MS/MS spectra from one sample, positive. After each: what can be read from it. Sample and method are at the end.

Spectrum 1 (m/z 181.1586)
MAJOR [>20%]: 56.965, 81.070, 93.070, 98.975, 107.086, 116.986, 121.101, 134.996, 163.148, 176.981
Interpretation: The ion is C12H21O+. Much of the strong signal is not assigned to this ion. Retention time: 289 s.

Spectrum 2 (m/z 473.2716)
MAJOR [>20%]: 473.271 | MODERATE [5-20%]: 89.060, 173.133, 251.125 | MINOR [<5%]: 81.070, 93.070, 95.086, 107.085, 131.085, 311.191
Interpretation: Small ions: 173.133 C13H17+, 131.085 C10H11+, 107.085 C8H11+, 95.086 C7H11+, 93.070 C7H9+, 89.060 C4H9O2+, 81.070 C6H9+. Retention time: 289 s.

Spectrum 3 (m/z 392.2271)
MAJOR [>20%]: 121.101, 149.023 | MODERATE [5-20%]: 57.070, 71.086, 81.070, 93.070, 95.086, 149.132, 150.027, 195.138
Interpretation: C18H34NO8+; most likely C18H30O8 as [M+NH4]+. No structure assigned. Confidence 0.77. Retention time: 291 s.
Peaks: 57.070: C4H9+; 71.086: C5H11+; 81.070: C6H9+; 93.070: C7H9+; 95.086: C7H11+; 121.101: C9H13+; 149.023: C8H5O3+; 149.132: C11H17+; 195.138: C12H19O2+

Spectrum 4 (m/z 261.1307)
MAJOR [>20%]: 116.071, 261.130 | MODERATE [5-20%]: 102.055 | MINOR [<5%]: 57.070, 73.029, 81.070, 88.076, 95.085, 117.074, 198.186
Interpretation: The ion is C10H22NaO6+. This ion alone may not settle the call. Retention time: 292 s.

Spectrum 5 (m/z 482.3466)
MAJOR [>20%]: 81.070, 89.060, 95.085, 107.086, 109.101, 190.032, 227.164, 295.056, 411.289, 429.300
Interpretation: C27H48NO6+; most likely C27H44O6 as [M+NH4]+. No structure assigned. Class: Steroids and steroid derivatives. This scan alone may not settle the call. Confidence 0.84. Retention time: 293 s.
Peaks: 81.070: C6H9+; 95.085: C7H11+; 107.086: C8H11+; 109.101: C8H13+; 227.164: C13H23O3+; 411.289: C27H39O3+; 429.300: C27H41O4+

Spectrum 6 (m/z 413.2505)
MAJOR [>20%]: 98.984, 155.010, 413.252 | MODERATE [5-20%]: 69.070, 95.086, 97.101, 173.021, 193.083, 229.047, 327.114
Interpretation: Ranked ion formulas (unconfirmed): C20H38NaO7+, score 0.10. Small ions: 97.101 C7H13+, 95.086 C7H11+, 69.070 C5H9+. Retention time: 300 s.

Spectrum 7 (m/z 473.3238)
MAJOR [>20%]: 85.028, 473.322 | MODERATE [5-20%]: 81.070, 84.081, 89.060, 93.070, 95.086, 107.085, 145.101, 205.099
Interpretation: Small ions: 145.101 C11H13+, 107.085 C8H11+, 95.086 C7H11+, 93.070 C7H9+, 89.060 C4H9O2+, 85.028 C4H5O2+, 84.081 C5H10N+, 81.070 C6H9+. Retention time: 301 s.

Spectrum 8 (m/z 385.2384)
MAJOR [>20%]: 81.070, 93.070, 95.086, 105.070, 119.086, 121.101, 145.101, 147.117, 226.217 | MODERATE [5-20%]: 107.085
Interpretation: Ranked ion formulas (unconfirmed): C22H30FN4O+, score 0.18. Small ions: 147.117 C11H15+, 145.101 C11H13+, 121.101 C9H13+, 119.086 C9H11+, 107.085 C8H11+, 105.070 C8H9+, 95.086 C7H11+, 93.070 C7H9+, 81.070 C6H9+. Retention time: 301 s.

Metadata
Sample origin: Homo sapiens
Mass spectrometer: Q Exactive
Study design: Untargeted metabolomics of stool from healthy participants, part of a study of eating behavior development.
Material: stool
Method: C18 RP-UHPLC, Q Exactive, positive mode
Extract: ethanol-water (9:1)
Clinical group: healthy
Dataset: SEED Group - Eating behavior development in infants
